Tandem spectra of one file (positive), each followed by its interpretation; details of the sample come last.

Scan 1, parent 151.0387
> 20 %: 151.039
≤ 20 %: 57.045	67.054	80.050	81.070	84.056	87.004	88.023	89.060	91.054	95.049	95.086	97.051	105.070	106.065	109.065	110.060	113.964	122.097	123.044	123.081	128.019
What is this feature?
Neutral losses: CO to 123.044. Ion formula probably C8H7O3+. This scan alone may not settle the call. Observed at 3.1 min.

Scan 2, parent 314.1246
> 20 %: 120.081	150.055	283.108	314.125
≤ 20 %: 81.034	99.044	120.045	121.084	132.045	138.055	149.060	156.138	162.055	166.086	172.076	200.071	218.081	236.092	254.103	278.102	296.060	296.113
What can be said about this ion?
Fragment formulas: 218.081 C12H12NO3+, 150.055 C8H8NO2+, 149.060 C9H9O2+, 132.045 C8H6NO+, 120.081 C8H10N+, 81.034 C5H5O+. Likely formula C14H19NO7 ([M+H]+, ion C14H20NO7+). Observed at 3.1 min.
Structure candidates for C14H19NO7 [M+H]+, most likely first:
  O=C(O)C(Cc1ccccc1)NC(=O)C(O)C(O)C(O)CO (in silico) (18%)
  none of these (82%)

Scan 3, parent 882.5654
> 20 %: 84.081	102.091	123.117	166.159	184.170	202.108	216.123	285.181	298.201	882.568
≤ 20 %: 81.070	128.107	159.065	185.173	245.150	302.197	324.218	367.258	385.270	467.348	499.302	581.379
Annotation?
Fragments with one fitting formula: 123.117 C9H15+, 102.091 C5H12NO+, 84.081 C5H10N+. Observed at 3.1 min.

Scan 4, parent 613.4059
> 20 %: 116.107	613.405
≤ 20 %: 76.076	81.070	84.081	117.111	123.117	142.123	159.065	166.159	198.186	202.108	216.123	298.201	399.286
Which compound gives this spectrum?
Assigned ions: 216.123 C10H18NO4+, 123.117 C9H15+, 116.107 C6H14NO+. Likely formula C32H56N2O9 ([M+H]+, ion C32H57N2O9+). Observed at 3.2 min.

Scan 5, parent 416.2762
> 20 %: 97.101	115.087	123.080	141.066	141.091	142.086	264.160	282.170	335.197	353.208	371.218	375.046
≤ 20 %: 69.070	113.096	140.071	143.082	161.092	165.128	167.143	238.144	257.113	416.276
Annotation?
Neutral losses: C2H7N to 371.218. Fragments with one fitting formula: 141.091 C8H13O2+, 123.080 C8H11O+, 97.101 C7H13+. Observed at 3.2 min.

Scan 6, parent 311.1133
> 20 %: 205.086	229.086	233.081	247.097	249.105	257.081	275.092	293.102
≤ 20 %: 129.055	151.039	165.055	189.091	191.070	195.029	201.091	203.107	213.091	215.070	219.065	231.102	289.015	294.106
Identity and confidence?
Neutral losses: H2O to 293.102, 2 H2O to 275.092, 3 H2O to 257.081, CH2O2 + H2O to 247.097. Candidate ion formulas, none certain: C15H19O7+ (score 0.88, explains 92%). Under C15H19O7+: assigned ions: 293.102 C15H17O6+, 275.092 C15H15O5+, 257.081 C15H13O4+, 229.086 C14H13O3+. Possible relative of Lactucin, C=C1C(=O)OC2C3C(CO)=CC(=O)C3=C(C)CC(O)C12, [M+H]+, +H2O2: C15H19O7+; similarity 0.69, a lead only. Observed at 3.2 min.

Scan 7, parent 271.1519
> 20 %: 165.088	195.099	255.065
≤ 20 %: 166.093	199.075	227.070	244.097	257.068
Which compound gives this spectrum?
Ion formula probably C10H19N6O3+. This ion alone may not settle the call. Observed at 3.2 min.

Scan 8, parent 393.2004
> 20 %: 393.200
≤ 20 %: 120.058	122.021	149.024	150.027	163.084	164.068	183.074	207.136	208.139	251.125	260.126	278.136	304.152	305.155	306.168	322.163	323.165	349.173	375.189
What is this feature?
Assigned ions: 322.163 C15H25NNaO5+, 304.152 C15H23NNaO4+, 207.136 C11H20NaO2+. Ion formula probably C18H30N2NaO6+. Observed at 3.2 min.

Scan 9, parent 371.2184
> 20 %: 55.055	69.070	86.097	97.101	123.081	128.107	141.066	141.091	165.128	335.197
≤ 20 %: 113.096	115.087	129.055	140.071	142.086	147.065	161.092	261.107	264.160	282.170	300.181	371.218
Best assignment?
Neutral losses: 2 H2O to 335.197. Ion formula probably C18H31N2O6+. This ion alone may not settle the call. Observed at 3.2 min.

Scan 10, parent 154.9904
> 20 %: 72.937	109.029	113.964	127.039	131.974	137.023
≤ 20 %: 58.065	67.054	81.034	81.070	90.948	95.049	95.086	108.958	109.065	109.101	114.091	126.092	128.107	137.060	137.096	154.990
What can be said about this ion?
Probably not a sample metabolite as such: iron adduct ion, FeC4H7N2O+. Observed at 3.2 min.

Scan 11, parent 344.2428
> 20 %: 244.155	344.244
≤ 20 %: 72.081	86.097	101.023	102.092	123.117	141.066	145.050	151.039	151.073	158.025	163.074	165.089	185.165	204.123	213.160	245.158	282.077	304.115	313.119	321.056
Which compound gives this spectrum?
Likely formula C18H33NO5 ([M+H]+, ion C18H34NO5+). Class: Fatty Acyls. This scan alone may not settle the call. Observed at 3.2 min.
Structure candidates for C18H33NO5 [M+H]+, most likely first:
  CCCOC(=O)CCC(=O)OC1CC(C)(C)N(CCO)C(C)(C)C1 (in silico) (6%)
  CC(C)OC(=O)CCC(=O)OC1CC(C)(C)N(CCO)C(C)(C)C1 (in silico) (4%)
  none of these (90%)

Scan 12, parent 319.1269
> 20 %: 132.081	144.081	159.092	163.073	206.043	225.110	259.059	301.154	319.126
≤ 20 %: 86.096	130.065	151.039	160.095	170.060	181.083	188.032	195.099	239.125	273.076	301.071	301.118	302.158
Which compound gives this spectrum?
Likely formula C14H20N2O5 ([M+Na]+, ion C14H20N2NaO5+). This scan alone may not settle the call. Observed at 3.2 min.

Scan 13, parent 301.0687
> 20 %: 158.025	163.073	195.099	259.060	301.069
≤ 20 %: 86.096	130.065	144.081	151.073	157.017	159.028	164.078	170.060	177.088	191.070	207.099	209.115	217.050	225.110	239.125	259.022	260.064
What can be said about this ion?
Fragments with one fitting formula: 130.065 C9H8N+. Observed at 3.2 min.

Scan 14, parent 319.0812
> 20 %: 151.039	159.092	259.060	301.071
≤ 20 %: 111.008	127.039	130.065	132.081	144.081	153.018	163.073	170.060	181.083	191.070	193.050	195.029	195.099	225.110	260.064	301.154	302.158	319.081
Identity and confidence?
Neutral losses: H2O to 301.071, C2H4O2 to 259.060. Main product ions: 259.060 C14H11O5+, 151.039 C8H7O3+. Likely SEK-4b, Cc1cc(O)cc2c1C(=O)CC(O)(Cc1cc(O)cc(=O)o1)O2 (C16H14O7, [M+H]+). Observed at 3.3 min.
Structure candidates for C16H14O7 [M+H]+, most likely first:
  SEK-4b, Cc1cc(O)cc2c1C(=O)CC(O)(Cc1cc(O)cc(=O)o1)O2 (84%)
  CC1(O)CC(=O)c2c(Cc3cc(O)cc(=O)o3)cc(O)cc2O1 (3%)
  none of these (13%)

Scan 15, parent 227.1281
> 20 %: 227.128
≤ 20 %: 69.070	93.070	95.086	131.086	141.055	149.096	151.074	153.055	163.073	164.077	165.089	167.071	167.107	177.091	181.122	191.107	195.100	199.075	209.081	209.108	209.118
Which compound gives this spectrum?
Neutral losses: H2O to 209.118, 2 H2O to 191.107, CH2O2 to 181.122, C2H4O2 to 167.107. Assigned ions: 209.118 C12H17O3+, 191.107 C12H15O2+, 141.055 C7H9O3+. Ion formula probably C12H19O4+. Observed at 3.3 min.

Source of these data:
Source: Alternaria
Mass spectrometer: Q Exactive
Time: 3 weeks
Method: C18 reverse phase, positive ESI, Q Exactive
Extract: ethyl acetate
Material: fungal culture extract
Dataset: Chemical and Genetic Fungal Diversity
